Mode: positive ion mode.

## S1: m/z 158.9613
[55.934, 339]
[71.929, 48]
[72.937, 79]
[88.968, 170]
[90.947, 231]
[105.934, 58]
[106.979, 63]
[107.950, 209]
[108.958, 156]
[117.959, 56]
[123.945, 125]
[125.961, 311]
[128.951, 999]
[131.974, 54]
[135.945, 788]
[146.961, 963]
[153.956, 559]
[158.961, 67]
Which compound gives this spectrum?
Likely inorganic or metal-containing ion. (p = 0.80). Eluted at 16.5 min.

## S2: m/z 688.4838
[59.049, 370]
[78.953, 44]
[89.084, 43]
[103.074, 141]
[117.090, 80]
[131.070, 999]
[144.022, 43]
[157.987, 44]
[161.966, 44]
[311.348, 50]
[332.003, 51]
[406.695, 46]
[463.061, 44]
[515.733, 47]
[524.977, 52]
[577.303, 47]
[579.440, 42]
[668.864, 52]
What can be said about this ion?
Tentative composition C33H70NO13+. This spectrum alone may not be enough to confirm it. (p = 0.53). Eluted at 16.7 min.
Chance of each structure for C33H66O13 [M+NH4]+: 7% CC(O)COC(C)COC(C)COC(C)COC(C)COC(C)COC(C)COC(C)COC(C)COC(C)COCCC(=O)O | 6% CCCCCCCCOCCOCCOCCOCCOCCOCCOCCOCCOCCOCCOCCC(=O)OCC | 3% CCCCCCOCCOCCOCCOCCOCCOCCOCCOCCOCCOCCOCCC(=O)OC(C)(C)C | 84% not listed
Assigned peaks: 161.966 C3NO7+ | 131.070 C6H11O3+ | 117.090 C6H13O2+ | 59.049 C3H7O+

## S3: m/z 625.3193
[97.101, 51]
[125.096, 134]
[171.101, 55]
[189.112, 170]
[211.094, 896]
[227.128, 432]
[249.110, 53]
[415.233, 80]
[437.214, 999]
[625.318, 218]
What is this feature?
Tentative composition C30H50NaO12+. Eluted at 16.9 min.
Assigned peaks: 625.318 C30H50NaO12+ precursor | 437.214 C21H34NaO8+ | 415.233 C21H35O8+ | 249.110 C12H18NaO4+ | 227.128 C12H19O4+ | 211.094 C9H16NaO4+ | 189.112 C9H17O4+ | 171.101 C9H15O3+ | 125.096 C8H13O+ | 97.101 C7H13+

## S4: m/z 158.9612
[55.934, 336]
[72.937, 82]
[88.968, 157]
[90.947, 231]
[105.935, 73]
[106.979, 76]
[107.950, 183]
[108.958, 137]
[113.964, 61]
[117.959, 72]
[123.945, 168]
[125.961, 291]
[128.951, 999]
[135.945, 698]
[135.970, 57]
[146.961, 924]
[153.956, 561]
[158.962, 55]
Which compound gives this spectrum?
Likely inorganic or metal-containing ion. (p = 0.80). Eluted at 16.2 min.

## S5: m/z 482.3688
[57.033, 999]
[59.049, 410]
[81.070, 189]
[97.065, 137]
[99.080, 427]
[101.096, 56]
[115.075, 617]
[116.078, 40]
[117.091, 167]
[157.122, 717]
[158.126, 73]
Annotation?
Likely formula C24H48O8 ([M+NH4]+, ion C24H52NO8+). Class: Organooxygen compounds. (p = 0.89). Eluted at 16.8 min.
Chance of each structure for C24H48O8 [M+NH4]+: 22% C=CCOCC(C)OCC(C)OCC(C)OCC(C)OCC(C)OCC(C)OCC(C)O (in silico) | 78% not listed
Assigned peaks: 157.122 C9H17O2+ | 117.091 C6H13O2+ | 115.075 C6H11O2+ | 101.096 C6H13O+ | 99.080 C6H11O+ | 97.065 C6H9O+ | 81.070 C6H9+ | 59.049 C3H7O+ | 57.033 C3H5O+

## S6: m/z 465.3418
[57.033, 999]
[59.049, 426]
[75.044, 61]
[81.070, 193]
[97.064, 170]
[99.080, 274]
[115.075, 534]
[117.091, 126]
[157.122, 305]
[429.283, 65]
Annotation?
Likely formula C24H48O8 ([M+H]+, ion C24H49O8+). Class: Organooxygen compounds. (p = 0.88). Eluted at 16.7 min.
Chance of each structure: 16% C=CCOCC(C)OCC(C)OCC(C)OCC(C)OCC(C)OCC(C)OCC(C)O as [M+H]+ (in silico) | 10% PPG (8), CC(O)COC(C)COC(C)COC(C)COC(C)COC(C)COC(C)COC(C)CO as [M+H-H2O]+ | 74% not listed
Assigned peaks: 157.122 C9H17O2+ | 117.091 C6H13O2+ | 115.075 C6H11O2+ | 99.080 C6H11O+ | 97.064 C6H9O+ | 81.070 C6H9+ | 75.044 C3H7O2+ | 59.049 C3H7O+ | 57.033 C3H5O+

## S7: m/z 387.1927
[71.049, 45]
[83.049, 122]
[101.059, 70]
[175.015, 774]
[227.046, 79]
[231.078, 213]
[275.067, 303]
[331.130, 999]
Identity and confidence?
Candidate ion formulas, none certain: C19H32O6P+ 0.57; C24H28NaO3+ 0.10. If C19H32O6P+: main product ions: 331.130 C15H24O6P+, 275.067 C11H16O6P+, 231.078 C10H16O4P+, 227.046 C10H12O4P+, 175.015 C6H8O4P+, 101.059 C5H9O2+, 83.049 C5H7O+, 71.049 C4H7O+. Mass differences fit C4H8 to 331.130. Eluted at 16.1 min.

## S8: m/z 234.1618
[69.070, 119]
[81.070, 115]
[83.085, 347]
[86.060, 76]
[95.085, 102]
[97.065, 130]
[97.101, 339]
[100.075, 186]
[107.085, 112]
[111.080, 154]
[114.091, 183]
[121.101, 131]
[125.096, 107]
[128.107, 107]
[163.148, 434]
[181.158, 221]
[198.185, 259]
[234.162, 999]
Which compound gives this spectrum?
Tentative composition C12H25ClNO+. (p = 0.79). Eluted at 16.8 min.
Assigned peaks: 234.162 C12H25ClNO+ precursor | 198.185 C12H24NO+ | 128.107 C7H14NO+ | 125.096 C8H13O+ | 121.101 C9H13+ | 114.091 C6H12NO+ | 111.080 C7H11O+ | 107.085 C8H11+ | 100.075 C5H10NO+ | 97.101 C7H13+ | 97.065 C6H9O+ | 95.085 C7H11+ | 86.060 C4H8NO+ | 83.085 C6H11+ | 81.070 C6H9+ | 69.070 C5H9+

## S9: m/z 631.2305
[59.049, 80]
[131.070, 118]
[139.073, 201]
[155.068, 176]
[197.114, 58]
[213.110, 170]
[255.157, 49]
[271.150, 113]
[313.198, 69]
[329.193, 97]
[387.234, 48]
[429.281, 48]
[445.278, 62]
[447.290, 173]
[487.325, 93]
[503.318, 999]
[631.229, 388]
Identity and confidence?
Low-mass fragments fit 131.070 C6H11O3+, 59.049 C3H7O+. Eluted at 15.5 min.

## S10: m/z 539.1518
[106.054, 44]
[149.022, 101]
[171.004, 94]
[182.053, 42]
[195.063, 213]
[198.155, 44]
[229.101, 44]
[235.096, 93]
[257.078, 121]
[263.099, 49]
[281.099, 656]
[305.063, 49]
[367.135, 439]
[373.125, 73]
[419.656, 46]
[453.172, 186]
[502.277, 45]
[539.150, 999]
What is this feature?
Likely formula C26H28O11 ([M+Na]+, ion C26H28NaO11+). (p = 0.82). Eluted at 17.0 min.
Chance of each structure for C26H28O11 [M+Na]+: 10% O=C1OCCOCCOCCOC(=O)c2ccccc2C(=O)OCCOCCOC(=O)c2ccccc21 (in silico) | 90% not listed
Assigned peaks: 539.150 C26H28NaO11+ precursor | 373.125 C18H22NaO7+ | 305.063 C13H14NaO7+ | 281.099 C12H18NaO6+ | 257.078 C13H14NaO4+ | 235.096 C13H15O4+ | 229.101 C18H13+ | 195.063 C8H12NaO4+ | 149.022 C8H5O3+

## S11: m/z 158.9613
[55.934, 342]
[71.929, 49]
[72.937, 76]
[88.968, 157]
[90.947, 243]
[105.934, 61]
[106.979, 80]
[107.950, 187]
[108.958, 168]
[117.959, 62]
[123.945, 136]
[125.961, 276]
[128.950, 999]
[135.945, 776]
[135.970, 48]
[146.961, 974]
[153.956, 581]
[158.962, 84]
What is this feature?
Likely inorganic or metal-containing ion. (p = 0.80). Eluted at 15.9 min.

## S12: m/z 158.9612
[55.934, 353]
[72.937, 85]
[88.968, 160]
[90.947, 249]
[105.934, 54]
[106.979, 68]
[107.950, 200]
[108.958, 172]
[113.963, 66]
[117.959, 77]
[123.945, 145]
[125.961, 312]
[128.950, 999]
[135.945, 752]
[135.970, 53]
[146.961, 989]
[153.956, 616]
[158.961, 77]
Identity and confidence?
Likely inorganic or metal-containing ion. (p = 0.80). Eluted at 16.0 min.

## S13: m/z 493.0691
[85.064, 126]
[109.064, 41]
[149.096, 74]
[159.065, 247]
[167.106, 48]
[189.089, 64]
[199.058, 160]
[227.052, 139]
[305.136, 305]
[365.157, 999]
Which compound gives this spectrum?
Low-mass fragments fit 159.065 C7H11O4+, 149.096 C10H13O+, 85.064 C5H9O+. Eluted at 16.3 min.

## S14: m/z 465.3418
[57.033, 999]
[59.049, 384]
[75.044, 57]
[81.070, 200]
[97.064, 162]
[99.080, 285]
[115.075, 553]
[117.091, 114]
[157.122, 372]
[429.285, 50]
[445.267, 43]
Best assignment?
Likely formula C24H48O8 ([M+H]+, ion C24H49O8+). Class: Organooxygen compounds. (p = 0.88). Eluted at 16.7 min.
Chance of each structure: 16% C=CCOCC(C)OCC(C)OCC(C)OCC(C)OCC(C)OCC(C)OCC(C)O as [M+H]+ (in silico) | 10% PPG (8), CC(O)COC(C)COC(C)COC(C)COC(C)COC(C)COC(C)COC(C)CO as [M+H-H2O]+ | 74% not listed
Assigned peaks: 157.122 C9H17O2+ | 117.091 C6H13O2+ | 115.075 C6H11O2+ | 99.080 C6H11O+ | 97.064 C6H9O+ | 81.070 C6H9+ | 75.044 C3H7O2+ | 59.049 C3H7O+ | 57.033 C3H5O+

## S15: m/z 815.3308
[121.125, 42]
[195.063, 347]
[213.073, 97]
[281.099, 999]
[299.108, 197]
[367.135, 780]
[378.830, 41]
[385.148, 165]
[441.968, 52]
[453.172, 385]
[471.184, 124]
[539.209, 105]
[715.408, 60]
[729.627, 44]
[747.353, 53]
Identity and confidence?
Likely CC(O)CC(=O)OC(C)CC(=O)OC(C)CC(=O)OC(C)CC(=O)OC(C)CC(=O)OC(C)CC(=O)OC(C)CC(=O)OC(C)CC(=O)OC(C)CC(=O)O (C36H56O19, [M+Na]+). Class: Carboxylic acids and derivatives. (p = 0.77). Eluted at 17.0 min.
Chance of each structure for C36H56O19 [M+Na]+: 77% CC(O)CC(=O)OC(C)CC(=O)OC(C)CC(=O)OC(C)CC(=O)OC(C)CC(=O)OC(C)CC(=O)OC(C)CC(=O)OC(C)CC(=O)OC(C)CC(=O)O | 23% not listed
Assigned peaks: 453.172 C20H30NaO10+ | 385.148 C18H25O9+ | 367.135 C16H24NaO8+ | 281.099 C12H18NaO6+ | 213.073 C8H14NaO5+ | 195.063 C8H12NaO4+

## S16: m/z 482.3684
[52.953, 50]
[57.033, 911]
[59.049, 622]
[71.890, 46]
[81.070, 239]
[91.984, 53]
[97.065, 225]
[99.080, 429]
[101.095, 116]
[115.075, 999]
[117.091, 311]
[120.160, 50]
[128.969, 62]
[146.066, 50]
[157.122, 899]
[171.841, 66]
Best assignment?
Likely formula C24H48O8 ([M+NH4]+, ion C24H52NO8+). Class: Organooxygen compounds. (p = 0.89). Eluted at 16.5 min.
Chance of each structure for C24H48O8 [M+NH4]+: 22% C=CCOCC(C)OCC(C)OCC(C)OCC(C)OCC(C)OCC(C)OCC(C)O (in silico) | 78% not listed
Assigned peaks: 157.122 C9H17O2+ | 117.091 C6H13O2+ | 115.075 C6H11O2+ | 101.095 C6H13O+ | 99.080 C6H11O+ | 97.065 C6H9O+ | 81.070 C6H9+ | 59.049 C3H7O+ | 57.033 C3H5O+

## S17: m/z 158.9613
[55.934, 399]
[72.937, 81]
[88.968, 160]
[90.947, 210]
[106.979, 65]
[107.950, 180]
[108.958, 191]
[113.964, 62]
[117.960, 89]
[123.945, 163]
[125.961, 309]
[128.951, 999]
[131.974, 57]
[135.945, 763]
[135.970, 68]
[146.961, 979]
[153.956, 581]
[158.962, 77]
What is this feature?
Likely inorganic or metal-containing ion. (p = 0.80). Eluted at 16.8 min.

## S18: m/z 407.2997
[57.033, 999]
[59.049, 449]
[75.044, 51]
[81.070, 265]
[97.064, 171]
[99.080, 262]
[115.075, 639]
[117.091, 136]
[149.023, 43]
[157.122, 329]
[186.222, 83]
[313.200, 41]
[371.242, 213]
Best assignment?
Tentatively C=CCOCC(C)OCC(C)OCC(C)OCC(C)OCC(C)OCC(C)O (C21H42O7, [M+H]+). Class: Organooxygen compounds. (p = 0.55). Eluted at 15.3 min.
Chance of each structure for C21H42O7 [M+H]+: 55% C=CCOCC(C)OCC(C)OCC(C)OCC(C)OCC(C)OCC(C)O | 45% not listed
Assigned peaks: 157.122 C9H17O2+ | 117.091 C6H13O2+ | 115.075 C6H11O2+ | 99.080 C6H11O+ | 97.064 C6H9O+ | 81.070 C6H9+ | 75.044 C3H7O2+ | 59.049 C3H7O+ | 57.033 C3H5O+

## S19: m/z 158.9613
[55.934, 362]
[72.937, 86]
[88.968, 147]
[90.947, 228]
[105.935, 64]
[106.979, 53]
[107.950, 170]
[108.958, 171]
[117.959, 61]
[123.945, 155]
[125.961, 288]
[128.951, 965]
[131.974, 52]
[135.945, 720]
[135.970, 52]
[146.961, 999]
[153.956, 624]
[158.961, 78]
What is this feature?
Likely inorganic or metal-containing ion. (p = 0.80). Eluted at 15.9 min.

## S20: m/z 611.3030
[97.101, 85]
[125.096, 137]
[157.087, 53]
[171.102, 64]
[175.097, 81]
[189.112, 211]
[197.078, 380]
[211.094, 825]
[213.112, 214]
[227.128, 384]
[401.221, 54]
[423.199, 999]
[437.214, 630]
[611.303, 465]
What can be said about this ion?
Tentative composition C29H48NaO12+. Eluted at 16.2 min.
Assigned peaks: 611.303 C29H48NaO12+ precursor | 437.214 C21H34NaO8+ | 423.199 C20H32NaO8+ | 227.128 C12H19O4+ | 213.112 C11H17O4+ | 211.094 C9H16NaO4+ | 197.078 C8H14NaO4+ | 189.112 C9H17O4+ | 175.097 C8H15O4+ | 171.102 C9H15O3+ | 157.087 C8H13O3+ | 125.096 C8H13O+ | 97.101 C7H13+

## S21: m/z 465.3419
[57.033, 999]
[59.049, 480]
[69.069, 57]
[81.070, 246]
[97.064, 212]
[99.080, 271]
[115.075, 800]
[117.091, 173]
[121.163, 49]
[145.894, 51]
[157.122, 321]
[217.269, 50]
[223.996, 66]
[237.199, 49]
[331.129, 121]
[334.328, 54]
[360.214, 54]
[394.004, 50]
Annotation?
Likely formula C24H48O8 ([M+H]+, ion C24H49O8+). Class: Organooxygen compounds. (p = 0.87). Eluted at 16.6 min.
Chance of each structure: 16% C=CCOCC(C)OCC(C)OCC(C)OCC(C)OCC(C)OCC(C)OCC(C)O as [M+H]+ (in silico) | 10% PPG (8), CC(O)COC(C)COC(C)COC(C)COC(C)COC(C)COC(C)COC(C)CO as [M+H-H2O]+ | 74% not listed
Assigned peaks: 157.122 C9H17O2+ | 117.091 C6H13O2+ | 115.075 C6H11O2+ | 99.080 C6H11O+ | 97.064 C6H9O+ | 81.070 C6H9+ | 69.069 C5H9+ | 59.049 C3H7O+ | 57.033 C3H5O+

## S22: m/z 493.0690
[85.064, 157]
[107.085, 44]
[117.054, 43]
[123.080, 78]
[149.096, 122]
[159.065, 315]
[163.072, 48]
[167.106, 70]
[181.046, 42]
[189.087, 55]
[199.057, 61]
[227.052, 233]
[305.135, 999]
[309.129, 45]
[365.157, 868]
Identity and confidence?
Low-mass fragments fit 159.065 C7H11O4+, 149.096 C10H13O+, 123.080 C8H11O+, 85.064 C5H9O+. Eluted at 16.6 min.

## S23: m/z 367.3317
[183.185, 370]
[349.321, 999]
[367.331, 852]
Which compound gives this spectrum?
Likely 1,13-diazacyclotetracosane-2,14-dione, O=C1CCCCCCCCCCNC(=O)CCCCCCCCCCN1 (C22H42N2O2, [M+H]+). (p = 0.76). Eluted at 16.0 min.
Chance of each structure for C22H42N2O2 [M+H]+: 76% 1,13-diazacyclotetracosane-2,14-dione, O=C1CCCCCCCCCCNC(=O)CCCCCCCCCCN1 | 24% not listed
Assigned peaks: 367.331 C22H43N2O2+ precursor | 349.321 C22H41N2O+ | 183.185 C11H23N2+

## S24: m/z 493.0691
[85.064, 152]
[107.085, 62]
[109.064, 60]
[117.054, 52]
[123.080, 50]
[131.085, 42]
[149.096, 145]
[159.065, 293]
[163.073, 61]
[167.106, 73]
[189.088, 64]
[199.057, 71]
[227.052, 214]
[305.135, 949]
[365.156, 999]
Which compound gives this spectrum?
Low-mass fragments fit 159.065 C7H11O4+, 149.096 C10H13O+, 117.054 C5H9O3+, 109.064 C7H9O+, 107.085 C8H11+, 85.064 C5H9O+. Eluted at 16.6 min.

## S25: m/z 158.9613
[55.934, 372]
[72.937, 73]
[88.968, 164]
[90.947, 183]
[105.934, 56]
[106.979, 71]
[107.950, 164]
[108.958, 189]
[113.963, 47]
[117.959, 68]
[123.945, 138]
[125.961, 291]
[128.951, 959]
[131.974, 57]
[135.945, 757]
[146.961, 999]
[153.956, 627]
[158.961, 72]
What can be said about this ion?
Likely inorganic or metal-containing ion. (p = 0.80). Eluted at 15.6 min.

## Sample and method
Source given for the study: environmental samples
Mass spectrometer: Q Exactive
Preparation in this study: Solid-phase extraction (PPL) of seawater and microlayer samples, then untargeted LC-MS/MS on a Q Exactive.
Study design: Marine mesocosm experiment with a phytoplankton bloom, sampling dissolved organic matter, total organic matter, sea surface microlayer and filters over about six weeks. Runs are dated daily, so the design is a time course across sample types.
Extract: solid-phase extraction (PPL)
Setting: seaspray mesocosm
Material: sea surface microlayer
Study: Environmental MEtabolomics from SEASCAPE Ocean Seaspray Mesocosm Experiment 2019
